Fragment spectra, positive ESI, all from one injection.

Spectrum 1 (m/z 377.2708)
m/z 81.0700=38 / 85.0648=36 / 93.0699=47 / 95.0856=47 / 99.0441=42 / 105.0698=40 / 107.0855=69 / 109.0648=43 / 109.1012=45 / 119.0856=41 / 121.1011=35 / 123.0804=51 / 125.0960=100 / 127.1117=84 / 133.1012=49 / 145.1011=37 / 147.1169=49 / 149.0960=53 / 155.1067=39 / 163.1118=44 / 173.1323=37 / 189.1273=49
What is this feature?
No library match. Formula candidates: C20H41O4S+ (score 0.89, explains 100%). The first would be C20H40O4S as [M+H]+. Under C20H41O4S+: peaks explained: 189.1273 C13H17O+, 173.1323 C13H17+, 163.1118 C11H15O+, 155.1067 C9H15O2+, 149.0960 C10H13O+, 147.1169 C11H15+, 145.1011 C11H13+, 133.1012 C10H13+, 127.1117 C8H15O+, 125.0960 C8H13O+, 123.0804 C8H11O+, 121.1011 C9H13+, 119.0856 C9H11+, 109.1012 C8H13+, 109.0648 C7H9O+, 107.0855 C8H11+, 105.0698 C8H9+, 99.0441 C5H7O2+, 95.0856 C7H11+, 93.0699 C7H9+, 85.0648 C5H9O+, 81.0700 C6H9+. RT = 4.7 min

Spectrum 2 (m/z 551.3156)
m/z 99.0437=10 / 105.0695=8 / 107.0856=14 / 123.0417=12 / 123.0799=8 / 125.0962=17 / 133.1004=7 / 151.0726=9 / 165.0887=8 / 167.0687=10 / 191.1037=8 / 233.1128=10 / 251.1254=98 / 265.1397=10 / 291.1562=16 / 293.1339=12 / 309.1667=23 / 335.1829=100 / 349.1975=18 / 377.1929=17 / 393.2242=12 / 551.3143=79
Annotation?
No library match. No confident formula. Fragments with one fitting formula: 125.0962 C8H13O+, 107.0856 C8H11+, 105.0695 C8H9+. RT = 4.7 min

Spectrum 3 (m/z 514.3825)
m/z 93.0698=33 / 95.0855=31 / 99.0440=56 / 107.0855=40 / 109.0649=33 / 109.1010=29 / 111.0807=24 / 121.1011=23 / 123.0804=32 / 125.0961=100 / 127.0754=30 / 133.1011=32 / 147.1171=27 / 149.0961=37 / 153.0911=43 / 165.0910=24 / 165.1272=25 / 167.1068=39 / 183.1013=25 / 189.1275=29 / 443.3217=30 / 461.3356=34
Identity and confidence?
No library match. No confident formula. Fragments with one fitting formula: 165.1272 C11H17O+, 149.0961 C10H13O+, 147.1171 C11H15+, 133.1011 C10H13+, 127.0754 C7H11O2+, 125.0961 C8H13O+, 123.0804 C8H11O+, 121.1011 C9H13+, 111.0807 C7H11O+, 109.1010 C8H13+, 109.0649 C7H9O+, 107.0855 C8H11+, 99.0440 C5H7O2+, 95.0855 C7H11+, 93.0698 C7H9+. RT = 4.7 min

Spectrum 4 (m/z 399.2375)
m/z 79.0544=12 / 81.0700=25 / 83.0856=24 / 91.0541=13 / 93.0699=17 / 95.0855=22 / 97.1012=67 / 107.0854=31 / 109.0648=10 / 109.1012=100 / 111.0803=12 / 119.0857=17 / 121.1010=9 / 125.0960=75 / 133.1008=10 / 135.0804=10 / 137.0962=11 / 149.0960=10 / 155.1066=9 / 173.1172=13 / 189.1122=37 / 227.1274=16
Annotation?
Best ion formula, uncertain: C21H35O7+. Another ion of the same compound would help confirm this. RT = 4.7 min.
Peaks: 79.0544 = C6H7+; 81.0700 = C6H9+; 83.0856 = C6H11+; 91.0541 = C7H7+; 93.0699 = C7H9+; 95.0855 = C7H11+; 97.1012 = C7H13+; 107.0854 = C8H11+; 109.0648 = C7H9O+; 109.1012 = C8H13+; 111.0803 = C7H11O+; 119.0857 = C9H11+; 121.1010 = C9H13+; 125.0960 = C8H13O+; 133.1008 = C10H13+; 135.0804 = C9H11O+; 137.0962 = C9H13O+; 149.0960 = C10H13O+; 155.1066 = C9H15O2+; 173.1172 = C9H17O3+; 189.1122 = C9H17O4+; 227.1274 = C12H19O4+ loss of C9H16O3

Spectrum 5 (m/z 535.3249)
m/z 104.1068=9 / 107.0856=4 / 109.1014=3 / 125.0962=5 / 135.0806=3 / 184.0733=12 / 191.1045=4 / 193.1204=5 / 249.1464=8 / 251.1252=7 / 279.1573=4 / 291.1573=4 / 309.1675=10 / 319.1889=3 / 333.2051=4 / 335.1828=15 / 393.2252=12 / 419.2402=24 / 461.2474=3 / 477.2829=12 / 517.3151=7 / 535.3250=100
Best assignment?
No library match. No confident formula. Losses from the precursor: H2O to 517.3151. Fragments with one fitting formula: 135.0806 C9H11O+, 125.0962 C8H13O+, 109.1014 C8H13+, 107.0856 C8H11+, 104.1068 C5H14NO+. Commonly read as 104.1068 (choline), though other structures fit. RT = 4.7 min

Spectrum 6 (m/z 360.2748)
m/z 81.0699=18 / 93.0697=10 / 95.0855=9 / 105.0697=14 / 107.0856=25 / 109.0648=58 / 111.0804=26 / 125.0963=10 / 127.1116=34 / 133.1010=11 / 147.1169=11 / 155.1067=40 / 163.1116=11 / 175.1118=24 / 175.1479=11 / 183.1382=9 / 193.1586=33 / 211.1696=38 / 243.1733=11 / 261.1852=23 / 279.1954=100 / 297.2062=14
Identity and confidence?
Best ion formula, uncertain: C19H38NO5+. The call may need more than this one scan. RT = 4.7 min.
Peaks: 81.0699 = C6H9+; 93.0697 = C7H9+; 95.0855 = C7H11+; 105.0697 = C8H9+; 107.0856 = C8H11+; 109.0648 = C7H9O+; 111.0804 = C7H11O+; 125.0963 = C8H13O+; 127.1116 = C8H15O+; 133.1010 = C10H13+; 147.1169 = C11H15+; 155.1067 = C9H15O2+; 163.1116 = C11H15O+ loss of C8H23NO4; 175.1118 = C12H15O+ loss of C7H23NO4; 175.1479 = C13H19+ loss of C6H19NO5; 183.1382 = C11H19O2+ loss of C8H19NO3; 193.1586 = C13H21O+ loss of C6H17NO4; 211.1696 = C13H23O2+ loss of C6H15NO3; 243.1733 = C17H23O+ loss of C2H15NO4; 261.1852 = C17H25O2+ loss of C2H13NO3; 279.1954 = C17H27O3+ loss of C2H11NO2; 297.2062 = C17H29O4+ loss of C2H9NO

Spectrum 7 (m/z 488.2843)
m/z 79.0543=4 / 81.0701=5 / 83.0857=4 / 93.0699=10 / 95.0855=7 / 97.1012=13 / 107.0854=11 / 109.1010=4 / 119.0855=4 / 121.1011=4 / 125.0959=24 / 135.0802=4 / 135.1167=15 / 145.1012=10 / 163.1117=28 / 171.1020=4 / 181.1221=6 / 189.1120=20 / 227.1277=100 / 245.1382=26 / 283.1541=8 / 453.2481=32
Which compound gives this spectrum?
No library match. Formula candidates: C24H42NO9+ (score 0.67, explains 100%). The first would be C24H38O9 as [M+NH4]+. Under C24H42NO9+: assigned ions: 453.2481 C24H37O8+, 283.1541 C15H23O5+, 245.1382 C12H21O5+, 227.1277 C12H19O4+, 189.1120 C9H17O4+, 181.1221 C11H17O2+, 171.1020 C9H15O3+, 163.1117 C11H15O+, 145.1012 C11H13+, 135.1167 C10H15+, 125.0959 C8H13O+, 121.1011 C9H13+, 109.1010 C8H13+, 107.0854 C8H11+, 97.1012 C7H13+, 95.0855 C7H11+, 93.0699 C7H9+, 83.0857 C6H11+, 81.0701 C6H9+. Losses from the precursor: H2O + NH3 to 453.2481. RT = 4.8 min

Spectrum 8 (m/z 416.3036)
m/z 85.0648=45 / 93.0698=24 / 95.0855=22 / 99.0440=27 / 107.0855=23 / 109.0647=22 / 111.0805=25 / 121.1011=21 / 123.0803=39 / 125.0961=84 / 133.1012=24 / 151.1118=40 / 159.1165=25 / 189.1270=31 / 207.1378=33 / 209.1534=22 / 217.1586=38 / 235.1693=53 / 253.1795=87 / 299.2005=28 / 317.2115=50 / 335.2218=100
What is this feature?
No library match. No confident formula. Fragments with one fitting formula: 159.1165 C12H15+, 151.1118 C10H15O+, 133.1012 C10H13+, 125.0961 C8H13O+, 123.0803 C8H11O+, 121.1011 C9H13+, 111.0805 C7H11O+, 109.0647 C7H9O+, 107.0855 C8H11+, 99.0440 C5H7O2+, 95.0855 C7H11+, 93.0698 C7H9+, 85.0648 C5H9O+. RT = 4.8 min

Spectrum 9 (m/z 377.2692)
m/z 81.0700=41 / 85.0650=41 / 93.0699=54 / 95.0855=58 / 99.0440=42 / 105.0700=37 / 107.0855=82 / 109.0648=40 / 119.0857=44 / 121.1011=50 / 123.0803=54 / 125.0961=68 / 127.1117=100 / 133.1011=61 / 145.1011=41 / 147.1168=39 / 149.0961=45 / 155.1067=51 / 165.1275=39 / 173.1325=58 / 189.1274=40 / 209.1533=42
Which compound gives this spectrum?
Best ion formula, uncertain: C23H37O4+. This scan alone may not settle the call. RT = 4.8 min.
Peaks: 81.0700 = C6H9+; 85.0650 = C5H9O+; 93.0699 = C7H9+; 95.0855 = C7H11+; 99.0440 = C5H7O2+; 105.0700 = C8H9+; 107.0855 = C8H11+; 109.0648 = C7H9O+; 119.0857 = C9H11+; 121.1011 = C9H13+; 123.0803 = C8H11O+; 125.0961 = C8H13O+; 127.1117 = C8H15O+; 133.1011 = C10H13+; 145.1011 = C11H13+; 147.1168 = C11H15+; 149.0961 = C10H13O+; 155.1067 = C9H15O2+; 165.1275 = C11H17O+; 173.1325 = C13H17+; 189.1274 = C13H17O+ loss of C10H20O3; 209.1533 = C13H21O2+ loss of C10H16O2

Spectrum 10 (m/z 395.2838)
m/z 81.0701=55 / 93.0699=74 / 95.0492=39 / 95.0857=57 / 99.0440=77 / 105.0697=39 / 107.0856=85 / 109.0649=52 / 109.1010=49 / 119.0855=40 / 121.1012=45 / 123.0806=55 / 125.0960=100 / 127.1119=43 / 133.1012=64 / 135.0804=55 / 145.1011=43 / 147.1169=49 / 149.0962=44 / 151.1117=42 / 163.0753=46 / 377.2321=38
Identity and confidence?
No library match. No confident formula. Fragments with one fitting formula: 151.1117 C10H15O+, 149.0962 C10H13O+, 147.1169 C11H15+, 145.1011 C11H13+, 135.0804 C9H11O+, 133.1012 C10H13+, 127.1119 C8H15O+, 125.0960 C8H13O+, 123.0806 C8H11O+, 121.1012 C9H13+, 119.0855 C9H11+, 109.1010 C8H13+, 109.0649 C7H9O+, 107.0856 C8H11+, 105.0697 C8H9+, 99.0440 C5H7O2+, 95.0857 C7H11+, 95.0492 C6H7O+, 93.0699 C7H9+, 81.0701 C6H9+. RT = 4.8 min

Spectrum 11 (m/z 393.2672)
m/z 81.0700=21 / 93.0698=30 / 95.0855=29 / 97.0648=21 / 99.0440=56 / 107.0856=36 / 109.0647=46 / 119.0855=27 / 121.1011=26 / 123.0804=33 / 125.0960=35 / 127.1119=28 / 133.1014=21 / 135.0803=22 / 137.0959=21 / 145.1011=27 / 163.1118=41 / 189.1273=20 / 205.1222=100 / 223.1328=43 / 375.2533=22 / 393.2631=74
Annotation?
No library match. Formula candidates: C20H41O5S+ (score 0.42, explains 90%). Fragments with one fitting formula: 163.1118 C11H15O+, 145.1011 C11H13+, 137.0959 C9H13O+, 135.0803 C9H11O+, 133.1014 C10H13+, 127.1119 C8H15O+, 125.0960 C8H13O+, 123.0804 C8H11O+, 121.1011 C9H13+, 119.0855 C9H11+, 109.0647 C7H9O+, 107.0856 C8H11+, 99.0440 C5H7O2+, 97.0648 C6H9O+, 95.0855 C7H11+, 93.0698 C7H9+, 81.0700 C6H9+. RT = 4.8 min

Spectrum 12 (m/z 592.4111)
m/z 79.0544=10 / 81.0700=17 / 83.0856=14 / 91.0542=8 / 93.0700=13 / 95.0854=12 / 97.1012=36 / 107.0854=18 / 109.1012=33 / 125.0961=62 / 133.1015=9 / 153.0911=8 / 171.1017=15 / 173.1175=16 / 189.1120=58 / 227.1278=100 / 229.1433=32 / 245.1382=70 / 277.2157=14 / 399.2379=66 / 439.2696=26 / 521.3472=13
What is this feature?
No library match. No confident formula. Fragments with one fitting formula: 173.1175 C9H17O3+, 171.1017 C9H15O3+, 133.1015 C10H13+, 125.0961 C8H13O+, 109.1012 C8H13+, 107.0854 C8H11+, 97.1012 C7H13+, 95.0854 C7H11+, 93.0700 C7H9+, 91.0542 C7H7+, 83.0856 C6H11+, 81.0700 C6H9+, 79.0544 C6H7+. RT = 4.8 min

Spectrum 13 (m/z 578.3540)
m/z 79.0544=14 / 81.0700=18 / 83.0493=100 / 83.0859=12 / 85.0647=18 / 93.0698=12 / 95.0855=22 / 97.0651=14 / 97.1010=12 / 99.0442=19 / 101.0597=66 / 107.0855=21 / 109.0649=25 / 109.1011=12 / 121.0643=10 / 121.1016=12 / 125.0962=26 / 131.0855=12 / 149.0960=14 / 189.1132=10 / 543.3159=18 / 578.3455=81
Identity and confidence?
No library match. Formula candidates: C28H52NO11+ (score 0.61, explains 100%). Under C28H52NO11+: fragment formulas: 543.3159 C28H47O10+, 149.0960 C10H13O+, 131.0855 C10H11+, 125.0962 C8H13O+, 121.1016 C9H13+, 121.0643 C8H9O+, 109.1011 C8H13+, 109.0649 C7H9O+, 107.0855 C8H11+, 101.0597 C5H9O2+, 99.0442 C5H7O2+, 97.1010 C7H13+, 97.0651 C6H9O+, 95.0855 C7H11+, 93.0698 C7H9+, 85.0647 C5H9O+, 83.0859 C6H11+, 83.0493 C5H7O+, 81.0700 C6H9+, 79.0544 C6H7+. Losses from the precursor: H2O + NH3 to 543.3159. RT = 4.8 min

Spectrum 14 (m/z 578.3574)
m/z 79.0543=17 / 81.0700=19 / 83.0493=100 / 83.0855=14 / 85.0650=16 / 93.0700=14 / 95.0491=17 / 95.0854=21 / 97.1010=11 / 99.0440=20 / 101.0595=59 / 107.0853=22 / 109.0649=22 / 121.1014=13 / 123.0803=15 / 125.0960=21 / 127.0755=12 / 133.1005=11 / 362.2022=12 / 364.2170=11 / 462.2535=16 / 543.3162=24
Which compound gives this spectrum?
Ion C25H56NO11S+, likely [M+NH4]+ of C25H52O11S; structure open. This scan alone may not settle the call. RT = 4.9 min.
Peaks: 79.0543 = C6H7+; 81.0700 = C6H9+; 83.0493 = C5H7O+; 83.0855 = C6H11+; 85.0650 = C5H9O+; 93.0700 = C7H9+; 95.0491 = C6H7O+; 95.0854 = C7H11+; 97.1010 = C7H13+; 99.0440 = C5H7O2+; 101.0595 = C5H9O2+; 107.0853 = C8H11+; 109.0649 = C7H9O+; 121.1014 = C9H13+; 123.0803 = C8H11O+; 125.0960 = C8H13O+; 127.0755 = C7H11O2+; 133.1005 = C10H13+; 462.2535 = C22H40NO7S+ loss of C3H16O4
Candidates for C25H52O11S [M+NH4]+, with the chance of each: 37% CCCCCCCCCCCOCCOCCOCCOCCOCCOCCOCCOS(=O)(=O)O; 63% none of these

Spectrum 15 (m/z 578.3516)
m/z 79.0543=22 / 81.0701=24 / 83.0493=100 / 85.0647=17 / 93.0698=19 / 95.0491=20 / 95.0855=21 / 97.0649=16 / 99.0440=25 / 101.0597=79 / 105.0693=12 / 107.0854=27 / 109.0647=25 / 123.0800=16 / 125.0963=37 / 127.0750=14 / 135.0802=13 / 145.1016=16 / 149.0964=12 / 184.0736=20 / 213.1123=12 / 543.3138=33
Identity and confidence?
Best ion formula, uncertain: C28H52NO11+. RT = 4.9 min.
Peaks: 79.0543 = C6H7+; 81.0701 = C6H9+; 83.0493 = C5H7O+; 85.0647 = C5H9O+; 93.0698 = C7H9+; 95.0491 = C6H7O+; 95.0855 = C7H11+; 97.0649 = C6H9O+; 99.0440 = C5H7O2+; 101.0597 = C5H9O2+; 105.0693 = C8H9+; 107.0854 = C8H11+; 109.0647 = C7H9O+; 123.0800 = C8H11O+; 125.0963 = C8H13O+; 127.0750 = C7H11O2+; 135.0802 = C9H11O+; 145.1016 = C11H13+; 149.0964 = C10H13O+; 184.0736 = C9H12O4+•; 213.1123 = C11H17O4+; 543.3138 = C28H47O10+ loss of H2O + NH3

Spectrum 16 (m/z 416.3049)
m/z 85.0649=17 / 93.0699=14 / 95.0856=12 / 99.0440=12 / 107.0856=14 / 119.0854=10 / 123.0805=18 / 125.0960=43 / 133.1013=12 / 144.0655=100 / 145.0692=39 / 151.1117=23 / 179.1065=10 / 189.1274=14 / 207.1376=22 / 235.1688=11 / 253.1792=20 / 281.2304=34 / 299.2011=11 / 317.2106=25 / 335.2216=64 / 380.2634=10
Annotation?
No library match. No confident formula. Fragments with one fitting formula: 151.1117 C10H15O+, 144.0655 C6H10NO3+, 133.1013 C10H13+, 125.0960 C8H13O+, 123.0805 C8H11O+, 119.0854 C9H11+, 107.0856 C8H11+, 99.0440 C5H7O2+, 95.0856 C7H11+, 93.0699 C7H9+, 85.0649 C5H9O+. RT = 4.9 min

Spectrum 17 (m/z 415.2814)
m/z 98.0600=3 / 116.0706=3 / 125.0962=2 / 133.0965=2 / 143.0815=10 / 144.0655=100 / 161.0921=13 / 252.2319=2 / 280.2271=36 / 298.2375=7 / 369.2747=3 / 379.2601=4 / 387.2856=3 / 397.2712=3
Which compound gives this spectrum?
Ion C21H39N2O6+, likely [M+H]+ of C21H38N2O6; structure open. This scan alone may not settle the call. RT = 4.9 min.
Peaks: 143.0815 = C6H11N2O2+; 144.0655 = C6H10NO3+; 161.0921 = C6H13N2O3+; 280.2271 = C17H30NO2+ loss of C4H9NO4; 298.2375 = C17H32NO3+ loss of C4H7NO3; 379.2601 = C21H35N2O4+ loss of 2 H2O

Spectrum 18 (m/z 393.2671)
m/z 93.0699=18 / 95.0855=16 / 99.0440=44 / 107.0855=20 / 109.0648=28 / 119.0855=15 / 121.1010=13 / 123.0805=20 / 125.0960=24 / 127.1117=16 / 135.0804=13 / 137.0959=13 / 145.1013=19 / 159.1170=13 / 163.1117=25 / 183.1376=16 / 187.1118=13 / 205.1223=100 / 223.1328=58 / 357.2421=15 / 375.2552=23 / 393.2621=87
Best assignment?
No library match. Formula candidates: C20H41O5S+ (score 0.45, explains 88%). Fragments with one fitting formula: 163.1117 C11H15O+, 159.1170 C12H15+, 145.1013 C11H13+, 137.0959 C9H13O+, 135.0804 C9H11O+, 127.1117 C8H15O+, 125.0960 C8H13O+, 123.0805 C8H11O+, 121.1010 C9H13+, 119.0855 C9H11+, 109.0648 C7H9O+, 107.0855 C8H11+, 99.0440 C5H7O2+, 95.0855 C7H11+, 93.0699 C7H9+. RT = 4.9 min

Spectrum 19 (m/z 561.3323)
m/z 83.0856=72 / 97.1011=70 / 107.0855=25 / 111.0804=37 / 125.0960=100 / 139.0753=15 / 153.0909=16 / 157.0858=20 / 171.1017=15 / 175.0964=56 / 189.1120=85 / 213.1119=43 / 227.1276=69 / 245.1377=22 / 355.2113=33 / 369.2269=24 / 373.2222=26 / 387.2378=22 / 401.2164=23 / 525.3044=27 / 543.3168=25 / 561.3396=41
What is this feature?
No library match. No confident formula. Fragments with one fitting formula: 171.1017 C9H15O3+, 157.0858 C8H13O3+, 125.0960 C8H13O+, 111.0804 C7H11O+, 107.0855 C8H11+, 97.1011 C7H13+, 83.0856 C6H11+. RT = 4.9 min

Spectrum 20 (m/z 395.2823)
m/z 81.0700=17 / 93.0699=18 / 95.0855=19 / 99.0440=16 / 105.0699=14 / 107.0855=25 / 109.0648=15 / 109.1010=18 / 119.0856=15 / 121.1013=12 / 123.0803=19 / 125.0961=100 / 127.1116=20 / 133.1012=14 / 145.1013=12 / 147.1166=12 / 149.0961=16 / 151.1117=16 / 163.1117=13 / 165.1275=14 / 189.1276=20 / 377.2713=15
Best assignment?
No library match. Formula candidates: C20H43O5S+ (score 0.62, explains 100%). The first would be C20H42O5S as [M+H]+. Under C20H43O5S+: fragments: 377.2713 C20H41O4S+, 189.1276 C13H17O+, 165.1275 C11H17O+, 163.1117 C11H15O+, 151.1117 C10H15O+, 149.0961 C10H13O+, 147.1166 C11H15+, 145.1013 C11H13+, 133.1012 C10H13+, 127.1116 C8H15O+, 125.0961 C8H13O+, 123.0803 C8H11O+, 121.1013 C9H13+, 119.0856 C9H11+, 109.1010 C8H13+, 109.0648 C7H9O+, 107.0855 C8H11+, 105.0699 C8H9+, 99.0440 C5H7O2+, 95.0855 C7H11+, 93.0699 C7H9+, 81.0700 C6H9+. Losses from the precursor: H2O to 377.2713. RT = 4.9 min

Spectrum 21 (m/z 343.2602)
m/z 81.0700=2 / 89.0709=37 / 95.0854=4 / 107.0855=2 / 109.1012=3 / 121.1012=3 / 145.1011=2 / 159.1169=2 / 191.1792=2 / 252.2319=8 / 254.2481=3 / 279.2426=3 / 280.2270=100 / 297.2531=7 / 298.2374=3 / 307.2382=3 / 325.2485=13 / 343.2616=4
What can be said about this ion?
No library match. Formula candidates: C18H35N2O4+ (score 0.82, explains 100%). The first would be C18H34N2O4 as [M+H]+. Under C18H35N2O4+: main product ions: 325.2485 C18H33N2O3+, 297.2531 C17H33N2O2+, 280.2270 C17H30NO2+, 252.2319 C16H30NO+, 89.0709 C3H9N2O+. Losses from the precursor: H2O to 325.2485. RT = 4.9 min

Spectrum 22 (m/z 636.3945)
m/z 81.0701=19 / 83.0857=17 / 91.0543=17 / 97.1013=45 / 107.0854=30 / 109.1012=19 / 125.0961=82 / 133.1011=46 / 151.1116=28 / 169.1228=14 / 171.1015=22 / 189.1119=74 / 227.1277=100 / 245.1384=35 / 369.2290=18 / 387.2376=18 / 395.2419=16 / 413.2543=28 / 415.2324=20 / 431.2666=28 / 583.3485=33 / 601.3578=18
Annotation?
Best ion formula, uncertain: C31H58NO12+. RT = 4.9 min.
Peaks: 81.0701 = C6H9+; 83.0857 = C6H11+; 91.0543 = C7H7+; 97.1013 = C7H13+; 107.0854 = C8H11+; 109.1012 = C8H13+; 125.0961 = C8H13O+; 133.1011 = C10H13+; 151.1116 = C10H15O+; 169.1228 = C10H17O2+; 171.1015 = C9H15O3+; 189.1119 = C9H17O4+; 227.1277 = C12H19O4+; 245.1384 = C12H21O5+; 387.2376 = C20H35O7+; 413.2543 = C22H37O7+; 415.2324 = C21H35O8+; 583.3485 = C31H51O10+ loss of 2 H2O + NH3; 601.3578 = C31H53O11+ loss of H2O + NH3

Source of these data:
Source given for the study: Homo sapiens
Acquired on: Q Exactive
Material: surface swab
Setting: house
Extract: ethanol
Dataset: Homechem LCMS data
Accession: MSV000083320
